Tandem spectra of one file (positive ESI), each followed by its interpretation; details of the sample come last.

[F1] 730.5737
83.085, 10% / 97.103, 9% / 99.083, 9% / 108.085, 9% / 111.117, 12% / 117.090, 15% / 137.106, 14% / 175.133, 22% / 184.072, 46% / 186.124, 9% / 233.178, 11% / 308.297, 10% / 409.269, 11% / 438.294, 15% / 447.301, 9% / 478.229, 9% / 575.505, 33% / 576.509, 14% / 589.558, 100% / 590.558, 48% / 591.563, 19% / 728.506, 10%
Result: Tentative composition C41H81NO7P+. Likely class: Glycerophospholipids. A better scan would help confirm this. (p = 0.85). It comes off at 422 s.
Peak assignments: m/z 111.117 C8H15+; m/z 175.133 C9H19O3+; m/z 233.178 C15H23NO+•; m/z 575.505 C37H67O4+; m/z 589.558 C39H73O3+

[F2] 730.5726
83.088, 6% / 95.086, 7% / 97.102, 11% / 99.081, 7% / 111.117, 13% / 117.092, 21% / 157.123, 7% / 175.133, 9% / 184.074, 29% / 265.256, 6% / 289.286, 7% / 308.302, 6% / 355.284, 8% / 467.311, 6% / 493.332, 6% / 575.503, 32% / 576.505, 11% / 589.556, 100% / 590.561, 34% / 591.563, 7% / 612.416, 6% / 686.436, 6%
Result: Tentative composition C41H81NO7P+. Likely class: Glycerophospholipids. A better scan would help confirm this. (p = 0.85). It comes off at 423 s.
Peak assignments: m/z 95.086 C7H11+; m/z 97.102 C7H13+; m/z 99.081 C6H11O+; m/z 111.117 C8H15+; m/z 117.092 C6H13O2+; m/z 157.123 C9H17O2+; m/z 175.133 C9H19O3+; m/z 184.074 C5H15NO4P+; m/z 493.332 C25H50O7P+; m/z 575.503 C37H67O4+; m/z 589.556 C39H73O3+

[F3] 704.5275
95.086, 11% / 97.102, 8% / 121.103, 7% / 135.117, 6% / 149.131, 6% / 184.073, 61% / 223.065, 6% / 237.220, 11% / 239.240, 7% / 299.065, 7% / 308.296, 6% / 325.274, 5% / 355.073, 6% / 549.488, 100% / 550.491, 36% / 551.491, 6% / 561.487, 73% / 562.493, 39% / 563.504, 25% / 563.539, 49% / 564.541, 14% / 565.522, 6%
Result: Small ions: 135.117 C10H15+, 95.086 C7H11+. No confident formula. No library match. It comes off at 425 s.

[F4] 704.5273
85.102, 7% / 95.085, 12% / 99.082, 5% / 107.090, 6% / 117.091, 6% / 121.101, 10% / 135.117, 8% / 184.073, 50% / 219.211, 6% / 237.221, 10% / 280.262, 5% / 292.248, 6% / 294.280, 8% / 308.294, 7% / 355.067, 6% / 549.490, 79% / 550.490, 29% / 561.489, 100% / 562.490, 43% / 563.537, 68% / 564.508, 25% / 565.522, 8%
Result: Small ions: 121.101 C9H13+, 117.091 C6H13O2+, 95.085 C7H11+. No confident formula. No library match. It comes off at 432 s.

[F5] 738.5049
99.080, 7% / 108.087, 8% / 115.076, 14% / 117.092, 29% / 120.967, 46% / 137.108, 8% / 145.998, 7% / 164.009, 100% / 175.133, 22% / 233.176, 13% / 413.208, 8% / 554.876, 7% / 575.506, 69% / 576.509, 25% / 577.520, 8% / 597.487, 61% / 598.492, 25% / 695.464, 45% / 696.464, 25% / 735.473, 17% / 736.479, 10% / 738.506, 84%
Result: Ion C39H74NNaO8P+, likely [M+Na]+ of C39H74NO8P; structure open. Likely class: Glycerophospholipids. (p = 0.90). It comes off at 435 s.
Peak assignments: m/z 99.080 C6H11O+; m/z 115.076 C6H11O2+; m/z 117.092 C6H13O2+; m/z 145.998 C2H6NNaO3P+; m/z 164.009 C2H8NNaO4P+; m/z 175.133 C9H19O3+; m/z 233.176 C12H25O4+; m/z 413.208 C19H35NaO6P+; m/z 575.506 C37H67O4+; m/z 597.487 C37H66NaO4+; m/z 695.464 C37H69NaO8P+; m/z 738.506 C39H74NNaO8P+ precursor

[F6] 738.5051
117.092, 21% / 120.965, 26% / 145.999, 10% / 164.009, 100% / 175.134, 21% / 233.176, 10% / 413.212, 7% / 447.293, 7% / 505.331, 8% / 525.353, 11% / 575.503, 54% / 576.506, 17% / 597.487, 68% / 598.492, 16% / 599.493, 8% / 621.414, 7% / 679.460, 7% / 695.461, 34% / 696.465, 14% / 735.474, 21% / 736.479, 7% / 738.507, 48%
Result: Ion C39H74NNaO8P+, likely [M+Na]+ of C39H74NO8P; structure open. Likely class: Glycerophospholipids. (p = 0.90). It comes off at 436 s.
Peak assignments: m/z 117.092 C6H13O2+; m/z 145.999 C2H6NNaO3P+; m/z 164.009 C2H8NNaO4P+; m/z 175.134 C9H19O3+; m/z 505.331 C26H50O7P+; m/z 575.503 C35H68NaO4+; m/z 597.487 C37H66NaO4+; m/z 738.507 C39H74NNaO8P+ precursor

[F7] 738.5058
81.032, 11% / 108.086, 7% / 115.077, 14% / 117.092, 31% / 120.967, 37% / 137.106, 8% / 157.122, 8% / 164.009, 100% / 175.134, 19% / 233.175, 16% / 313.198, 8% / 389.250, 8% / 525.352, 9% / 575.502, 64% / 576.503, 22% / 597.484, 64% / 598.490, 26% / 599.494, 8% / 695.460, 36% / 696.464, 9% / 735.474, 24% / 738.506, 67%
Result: Ion C39H74NNaO8P+, likely [M+Na]+ of C39H74NO8P; structure open. Likely class: Glycerophospholipids. (p = 0.90). It comes off at 438 s.
Peak assignments: m/z 81.032 C3H6NaO+; m/z 117.092 C6H13O2+; m/z 164.009 C2H8NNaO4P+; m/z 175.134 C9H19O3+; m/z 233.175 C12H25O4+; m/z 575.502 C35H68NaO4+; m/z 738.506 C39H74NNaO8P+ precursor

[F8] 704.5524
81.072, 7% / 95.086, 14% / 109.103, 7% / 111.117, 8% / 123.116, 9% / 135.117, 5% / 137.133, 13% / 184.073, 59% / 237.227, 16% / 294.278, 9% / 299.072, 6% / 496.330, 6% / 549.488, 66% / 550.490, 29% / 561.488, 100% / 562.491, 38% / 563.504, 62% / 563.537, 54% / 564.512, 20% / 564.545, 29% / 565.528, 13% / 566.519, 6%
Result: Small ions: 137.133 C10H17+, 135.117 C10H15+, 111.117 C8H15+. No confident formula. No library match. It comes off at 438 s.

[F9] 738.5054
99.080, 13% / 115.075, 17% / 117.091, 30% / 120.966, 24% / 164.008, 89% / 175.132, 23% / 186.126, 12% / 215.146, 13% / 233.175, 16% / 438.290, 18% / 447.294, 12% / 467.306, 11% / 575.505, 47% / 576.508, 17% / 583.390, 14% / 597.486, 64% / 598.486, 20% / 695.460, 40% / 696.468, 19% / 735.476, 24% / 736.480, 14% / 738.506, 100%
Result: Probably PE 34:2, C39H74NO8P, as [M+Na]+. (p = 0.75). It comes off at 470 s.
Peak assignments: m/z 99.080 C6H11O+; m/z 115.075 C6H11O2+; m/z 117.091 C6H13O2+; m/z 164.008 C2H8NNaO4P+; m/z 186.126 C11H17NNa+; m/z 233.175 C12H25O4+; m/z 438.290 C25H43O4P+•; m/z 575.505 C37H67O4+; m/z 597.486 C37H66NaO4+; m/z 598.486 C38H64NO4+; m/z 738.506 C39H74NNaO8P+ precursor

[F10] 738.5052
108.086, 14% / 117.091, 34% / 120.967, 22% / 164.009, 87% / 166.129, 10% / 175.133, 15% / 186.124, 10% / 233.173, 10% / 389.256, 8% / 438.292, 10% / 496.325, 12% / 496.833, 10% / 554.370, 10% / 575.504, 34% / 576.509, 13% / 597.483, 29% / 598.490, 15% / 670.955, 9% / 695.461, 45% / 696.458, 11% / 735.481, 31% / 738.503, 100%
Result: Tentative composition C39H74NNaO8P+. A better scan would help confirm this. It comes off at 472 s.

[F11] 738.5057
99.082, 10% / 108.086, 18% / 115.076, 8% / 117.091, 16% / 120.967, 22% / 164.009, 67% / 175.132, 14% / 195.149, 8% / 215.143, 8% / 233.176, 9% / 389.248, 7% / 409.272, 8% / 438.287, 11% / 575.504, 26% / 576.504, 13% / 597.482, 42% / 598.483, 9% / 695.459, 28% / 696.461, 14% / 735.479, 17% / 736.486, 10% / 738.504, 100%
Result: Ion C39H74NNaO8P+, likely [M+Na]+ of C39H74NO8P; structure open. It comes off at 473 s.

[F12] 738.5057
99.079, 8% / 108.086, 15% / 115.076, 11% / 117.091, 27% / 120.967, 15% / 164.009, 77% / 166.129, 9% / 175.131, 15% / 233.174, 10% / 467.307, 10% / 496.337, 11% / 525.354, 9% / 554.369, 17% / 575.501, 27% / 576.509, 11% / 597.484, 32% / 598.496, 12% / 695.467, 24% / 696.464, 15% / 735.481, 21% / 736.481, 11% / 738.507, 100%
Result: Probably PE 34:2, C39H74NO8P, as [M+Na]+. It comes off at 475 s.

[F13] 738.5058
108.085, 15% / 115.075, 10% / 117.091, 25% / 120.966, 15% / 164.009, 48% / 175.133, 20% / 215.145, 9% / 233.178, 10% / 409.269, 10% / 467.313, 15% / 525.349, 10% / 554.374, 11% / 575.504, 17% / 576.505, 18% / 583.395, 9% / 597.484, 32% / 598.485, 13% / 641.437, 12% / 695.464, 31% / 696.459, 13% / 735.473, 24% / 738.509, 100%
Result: Probably PE 34:2, C39H74NO8P, as [M+Na]+. It comes off at 479 s.

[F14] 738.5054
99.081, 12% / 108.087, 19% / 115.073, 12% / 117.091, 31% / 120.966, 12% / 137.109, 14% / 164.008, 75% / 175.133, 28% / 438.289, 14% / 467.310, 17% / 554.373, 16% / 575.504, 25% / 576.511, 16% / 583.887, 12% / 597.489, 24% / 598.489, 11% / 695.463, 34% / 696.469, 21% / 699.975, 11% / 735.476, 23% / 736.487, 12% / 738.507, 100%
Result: Probably PE 34:2, C39H74NO8P, as [M+Na]+. (p = 0.85). It comes off at 482 s.
Peak assignments: m/z 99.081 C6H11O+; m/z 117.091 C6H13O2+; m/z 164.008 C2H8NNaO4P+; m/z 175.133 C9H19O3+; m/z 695.463 C37H69NaO8P+; m/z 738.507 C39H74NNaO8P+ precursor

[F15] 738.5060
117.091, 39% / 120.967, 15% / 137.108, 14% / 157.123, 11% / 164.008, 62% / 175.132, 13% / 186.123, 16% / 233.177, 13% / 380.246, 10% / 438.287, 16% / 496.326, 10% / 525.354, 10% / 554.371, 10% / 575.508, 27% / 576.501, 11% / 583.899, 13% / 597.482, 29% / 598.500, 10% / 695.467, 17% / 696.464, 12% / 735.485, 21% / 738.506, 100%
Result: Ion C39H74NNaO8P+, likely [M+Na]+ of C39H74NO8P; structure open. It comes off at 484 s.

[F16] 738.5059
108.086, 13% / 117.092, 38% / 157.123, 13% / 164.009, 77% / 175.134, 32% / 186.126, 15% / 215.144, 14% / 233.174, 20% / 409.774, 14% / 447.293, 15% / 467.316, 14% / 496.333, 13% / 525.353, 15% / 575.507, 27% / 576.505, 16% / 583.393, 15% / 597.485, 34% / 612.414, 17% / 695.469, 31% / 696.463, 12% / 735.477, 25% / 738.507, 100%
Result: Probably PE 34:2, C39H74NO8P, as [M+Na]+. (p = 0.86). It comes off at 485 s.
Peak assignments: m/z 117.092 C6H13O2+; m/z 157.123 C9H17O2+; m/z 164.009 C2H8NNaO4P+; m/z 175.134 C9H19O3+; m/z 186.126 C11H17NNa+; m/z 215.144 C15H19O+; m/z 233.174 C12H25O4+; m/z 496.333 C28H49O5P+•; m/z 575.507 C37H67O4+; m/z 583.393 C36H56O4P+; m/z 738.507 C39H74NNaO8P+ precursor

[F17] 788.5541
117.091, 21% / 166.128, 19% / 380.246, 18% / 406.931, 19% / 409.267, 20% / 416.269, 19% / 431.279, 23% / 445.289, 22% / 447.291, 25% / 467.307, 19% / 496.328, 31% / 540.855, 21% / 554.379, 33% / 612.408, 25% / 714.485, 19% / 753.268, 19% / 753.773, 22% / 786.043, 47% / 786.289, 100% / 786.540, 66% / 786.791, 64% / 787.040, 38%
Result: Small ions: 117.091 C6H13O2+. No confident formula. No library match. It comes off at 518 s.

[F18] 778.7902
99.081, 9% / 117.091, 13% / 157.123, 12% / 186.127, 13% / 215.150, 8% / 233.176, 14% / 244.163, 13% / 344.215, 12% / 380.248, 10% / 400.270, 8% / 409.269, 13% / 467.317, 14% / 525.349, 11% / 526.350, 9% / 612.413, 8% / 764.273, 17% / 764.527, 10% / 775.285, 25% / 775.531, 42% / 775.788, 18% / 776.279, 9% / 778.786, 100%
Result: Small ions: 157.123 C9H17O2+, 117.091 C6H13O2+, 99.081 C6H11O+. No confident formula. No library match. It comes off at 522 s.

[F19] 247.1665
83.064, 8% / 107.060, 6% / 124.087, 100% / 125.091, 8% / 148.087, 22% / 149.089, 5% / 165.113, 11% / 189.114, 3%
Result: Tentative composition C12H19N6+. (p = 0.74). It comes off at 551 s.
Peak assignments: m/z 107.060 C6H7N2+; m/z 124.087 C6H10N3+; m/z 148.087 C8H10N3+; m/z 165.113 C8H13N4+

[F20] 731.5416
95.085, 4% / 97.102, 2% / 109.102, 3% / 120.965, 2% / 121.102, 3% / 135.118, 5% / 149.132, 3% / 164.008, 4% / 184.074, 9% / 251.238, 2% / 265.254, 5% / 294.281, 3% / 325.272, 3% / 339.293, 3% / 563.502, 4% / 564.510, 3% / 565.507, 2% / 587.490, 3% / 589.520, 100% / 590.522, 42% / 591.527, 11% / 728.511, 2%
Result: The ion is C40H77NO8P+. Likely class: Glycerophospholipids. What was isolated is the M+1 isotope of that ion. (p = 0.94). It comes off at 559 s.

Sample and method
Sample origin: Escherichia coli
Instrument: impact HD
Preparation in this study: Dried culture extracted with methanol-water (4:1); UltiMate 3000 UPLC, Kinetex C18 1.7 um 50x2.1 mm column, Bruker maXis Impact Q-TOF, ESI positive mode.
Extract: methanol-water (4:1)
Strain: BL21
Genotype: carries pCap05 vector with Akkermansia BGC
Study: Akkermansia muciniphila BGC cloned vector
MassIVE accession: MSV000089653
